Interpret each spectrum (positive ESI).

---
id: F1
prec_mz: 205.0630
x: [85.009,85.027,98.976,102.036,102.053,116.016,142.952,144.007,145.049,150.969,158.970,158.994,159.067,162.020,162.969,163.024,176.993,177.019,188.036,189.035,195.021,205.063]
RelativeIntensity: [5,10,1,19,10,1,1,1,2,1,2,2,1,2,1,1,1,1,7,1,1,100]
C7H13N2O3S+; most likely C7H12N2O3S as [M+H]+. No structure assigned. Class: Carboxylic acids and derivatives. Retention time: 0.6 min.
Ranked candidates for C7H12N2O3S [M+H]+: 2-[(2-methyl-1,3-thiazolidine-4-carbonyl)amino]acetic acid, CC1NC(C(=O)NCC(=O)O)CS1: 0.32; other: 0.68
Annotated peaks: 85.009 C4H5S+; 85.027 C4H5O2+; 102.036 C4H8NS+; 102.053 C4H8NO2+; 116.016 C4H6NOS+; 162.020 C5H8NO3S+; 188.036 C7H10NO3S+; 205.063 precursor

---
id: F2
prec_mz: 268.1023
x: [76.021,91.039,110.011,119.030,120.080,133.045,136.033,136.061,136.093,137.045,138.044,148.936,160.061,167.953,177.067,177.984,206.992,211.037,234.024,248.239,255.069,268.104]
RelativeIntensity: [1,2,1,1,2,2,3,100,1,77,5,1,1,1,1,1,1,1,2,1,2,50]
Likely Adenosine, Nc1ncnc2c1ncn2C1OC(CO)C(O)C1O (C10H13N5O4, [M+H]+). Class: Purine nucleosides. Retention time: 0.7 min.
Ranked candidates for C10H13N5O4 [M+H]+: Adenosine, Nc1ncnc2c1ncn2C1OC(CO)C(O)C1O: 0.81; other: 0.19
Annotated peaks: 136.061 C5H6N5+ protonated adenine; 137.045 C5H5N4O+; 268.104 precursor

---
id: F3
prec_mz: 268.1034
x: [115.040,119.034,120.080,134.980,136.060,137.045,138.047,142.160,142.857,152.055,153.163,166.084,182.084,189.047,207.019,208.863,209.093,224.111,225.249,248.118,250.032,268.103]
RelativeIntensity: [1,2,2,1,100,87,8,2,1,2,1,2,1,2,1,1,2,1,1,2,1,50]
Likely Adenosine, Nc1ncnc2c1ncn2C1OC(CO)C(O)C1O (C10H13N5O4, [M+H]+). Class: Purine nucleosides. Retention time: 0.7 min.
Ranked candidates for C10H13N5O4 [M+H]+: Adenosine, Nc1ncnc2c1ncn2C1OC(CO)C(O)C1O: 0.80; other: 0.20
Annotated peaks: 136.060 C5H6N5+ protonated adenine; 137.045 C5H5N4O+; 268.103 precursor

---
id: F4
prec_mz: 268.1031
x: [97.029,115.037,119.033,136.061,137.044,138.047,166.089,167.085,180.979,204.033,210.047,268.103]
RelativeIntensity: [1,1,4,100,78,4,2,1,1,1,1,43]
Likely Adenosine, Nc1ncnc2c1ncn2C1OC(CO)C(O)C1O (C10H13N5O4, [M+H]+). Retention time: 0.7 min.
Ranked candidates for C10H13N5O4 [M+H]+: Adenosine, Nc1ncnc2c1ncn2C1OC(CO)C(O)C1O: 0.82; other: 0.18
Annotated peaks: 136.061 C5H6N5+ protonated adenine; 137.044 C5H5N4O+; 268.103 precursor

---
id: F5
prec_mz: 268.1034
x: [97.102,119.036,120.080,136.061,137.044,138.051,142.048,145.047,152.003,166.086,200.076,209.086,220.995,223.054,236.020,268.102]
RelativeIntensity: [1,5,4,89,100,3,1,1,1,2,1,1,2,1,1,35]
Likely Adenosine, Nc1ncnc2c1ncn2C1OC(CO)C(O)C1O (C10H13N5O4, [M+H]+). Class: Purine nucleosides. Retention time: 0.7 min.
Ranked candidates for C10H13N5O4 [M+H]+: Adenosine, Nc1ncnc2c1ncn2C1OC(CO)C(O)C1O: 0.81; other: 0.19
Annotated peaks: 136.061 C5H6N5+ protonated adenine; 137.044 C5H5N4O+; 268.102 precursor

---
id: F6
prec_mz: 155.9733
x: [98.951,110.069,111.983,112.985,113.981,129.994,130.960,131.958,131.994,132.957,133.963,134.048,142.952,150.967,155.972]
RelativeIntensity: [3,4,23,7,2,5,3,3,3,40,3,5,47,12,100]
Likely inorganic or metal-containing ion. Retention time: 0.7 min.

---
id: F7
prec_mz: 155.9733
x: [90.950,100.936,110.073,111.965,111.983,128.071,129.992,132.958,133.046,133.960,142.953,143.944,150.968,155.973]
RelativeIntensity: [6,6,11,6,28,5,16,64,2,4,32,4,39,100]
Likely inorganic or metal-containing ion. Retention time: 0.8 min.

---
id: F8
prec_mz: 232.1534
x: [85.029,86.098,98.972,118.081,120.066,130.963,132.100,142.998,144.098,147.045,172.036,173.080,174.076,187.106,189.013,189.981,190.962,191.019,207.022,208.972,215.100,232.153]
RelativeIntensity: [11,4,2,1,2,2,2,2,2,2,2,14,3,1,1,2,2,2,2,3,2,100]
Ion formula probably C11H22NO4+. Retention time: 0.8 min.

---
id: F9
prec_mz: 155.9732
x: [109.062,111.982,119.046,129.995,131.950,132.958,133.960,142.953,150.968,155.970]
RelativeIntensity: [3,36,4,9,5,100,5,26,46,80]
Likely inorganic or metal-containing ion. Retention time: 0.8 min.

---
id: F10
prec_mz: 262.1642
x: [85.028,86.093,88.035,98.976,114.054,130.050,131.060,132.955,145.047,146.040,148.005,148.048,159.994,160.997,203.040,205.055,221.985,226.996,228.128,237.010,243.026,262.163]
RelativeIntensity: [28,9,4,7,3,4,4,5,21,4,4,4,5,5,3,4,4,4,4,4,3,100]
Ion formula probably C12H24NO5+. This scan alone may not settle the call. Retention time: 0.8 min.

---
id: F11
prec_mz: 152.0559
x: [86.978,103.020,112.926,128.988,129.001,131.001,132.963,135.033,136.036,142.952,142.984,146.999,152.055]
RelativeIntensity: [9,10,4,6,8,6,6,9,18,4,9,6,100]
Ion formula probably C5H6N5O+. Retention time: 0.8 min.

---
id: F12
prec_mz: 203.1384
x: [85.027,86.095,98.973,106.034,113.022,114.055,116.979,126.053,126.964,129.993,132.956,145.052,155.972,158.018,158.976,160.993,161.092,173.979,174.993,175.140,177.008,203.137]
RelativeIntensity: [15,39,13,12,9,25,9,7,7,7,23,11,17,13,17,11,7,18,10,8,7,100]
Ion formula probably C9H19N2O3+. Retention time: 0.8 min.

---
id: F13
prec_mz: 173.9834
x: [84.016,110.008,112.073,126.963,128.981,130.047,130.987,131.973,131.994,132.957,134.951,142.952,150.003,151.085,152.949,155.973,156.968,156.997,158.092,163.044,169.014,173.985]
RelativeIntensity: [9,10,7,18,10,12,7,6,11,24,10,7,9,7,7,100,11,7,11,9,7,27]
C5H4NO4S+; most likely C5H3NO4S as [M+H]+. No structure assigned. This scan alone may not settle the call. Retention time: 0.9 min.
Annotated peaks: 131.973 C3H2NO3S+; 173.985 precursor

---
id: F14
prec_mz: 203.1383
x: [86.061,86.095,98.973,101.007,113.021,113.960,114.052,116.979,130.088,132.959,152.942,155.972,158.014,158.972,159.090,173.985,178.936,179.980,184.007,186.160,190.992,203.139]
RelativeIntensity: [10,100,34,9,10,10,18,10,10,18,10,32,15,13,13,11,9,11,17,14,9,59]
The ion is C9H19N2O3+. This scan alone may not settle the call. Some main peaks are unassigned, so the spectrum may be mixed. Retention time: 0.9 min.

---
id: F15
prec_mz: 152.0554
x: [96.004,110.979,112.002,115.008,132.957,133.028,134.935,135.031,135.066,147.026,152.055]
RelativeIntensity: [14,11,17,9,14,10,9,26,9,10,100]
Ion formula probably C5H6N5O+. This scan alone may not settle the call. Retention time: 0.9 min.

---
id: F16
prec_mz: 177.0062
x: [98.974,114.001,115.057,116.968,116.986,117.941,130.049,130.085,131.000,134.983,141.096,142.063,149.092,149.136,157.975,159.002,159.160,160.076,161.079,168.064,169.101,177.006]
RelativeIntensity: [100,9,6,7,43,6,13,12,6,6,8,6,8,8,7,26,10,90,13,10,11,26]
Likely inorganic or metal-containing ion. This scan alone may not settle the call. Retention time: 0.9 min.

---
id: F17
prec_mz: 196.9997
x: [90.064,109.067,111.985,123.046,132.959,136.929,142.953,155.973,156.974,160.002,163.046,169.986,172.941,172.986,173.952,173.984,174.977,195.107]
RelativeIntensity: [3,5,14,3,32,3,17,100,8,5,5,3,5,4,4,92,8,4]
Likely inorganic or metal-containing ion. Retention time: 0.9 min.

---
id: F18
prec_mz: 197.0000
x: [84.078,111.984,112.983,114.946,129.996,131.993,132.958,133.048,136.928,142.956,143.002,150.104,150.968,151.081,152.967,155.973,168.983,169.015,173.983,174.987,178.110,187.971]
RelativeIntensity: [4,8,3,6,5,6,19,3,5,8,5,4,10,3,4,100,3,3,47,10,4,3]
Likely inorganic or metal-containing ion. Retention time: 0.9 min.

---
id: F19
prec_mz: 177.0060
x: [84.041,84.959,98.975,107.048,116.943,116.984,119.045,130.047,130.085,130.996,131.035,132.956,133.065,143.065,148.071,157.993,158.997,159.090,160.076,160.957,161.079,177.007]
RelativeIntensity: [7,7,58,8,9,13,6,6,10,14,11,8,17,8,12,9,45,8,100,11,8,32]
Likely inorganic or metal-containing ion. This scan alone may not settle the call. Retention time: 0.9 min.

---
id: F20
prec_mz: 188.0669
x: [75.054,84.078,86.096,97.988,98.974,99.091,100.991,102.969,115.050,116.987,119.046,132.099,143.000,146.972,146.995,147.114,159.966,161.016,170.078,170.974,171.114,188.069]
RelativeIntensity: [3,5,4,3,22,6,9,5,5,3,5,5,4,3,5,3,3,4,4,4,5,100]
Small ions: 99.091 C5H11N2+. No confident formula. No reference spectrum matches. Retention time: 0.9 min.

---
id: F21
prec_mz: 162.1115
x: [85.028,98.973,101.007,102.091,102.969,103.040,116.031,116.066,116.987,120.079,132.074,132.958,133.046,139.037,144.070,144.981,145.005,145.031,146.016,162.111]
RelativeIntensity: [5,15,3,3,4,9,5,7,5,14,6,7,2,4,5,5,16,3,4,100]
Losses from the precursor: C2H4O2 to 102.091. No confident formula. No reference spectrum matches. Retention time: 0.9 min.

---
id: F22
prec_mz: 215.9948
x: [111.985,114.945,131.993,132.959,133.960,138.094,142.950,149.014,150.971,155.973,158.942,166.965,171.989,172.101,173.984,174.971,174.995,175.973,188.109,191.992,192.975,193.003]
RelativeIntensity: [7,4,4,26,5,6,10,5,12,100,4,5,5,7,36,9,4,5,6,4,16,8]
Likely inorganic or metal-containing ion. Retention time: 0.9 min.

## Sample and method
Source: Mus musculus
MS platform: Bruker impact HD (Q-TOF)
Study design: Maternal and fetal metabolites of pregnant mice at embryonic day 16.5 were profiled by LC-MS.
Run details: time: embryonic day 16.5
Study: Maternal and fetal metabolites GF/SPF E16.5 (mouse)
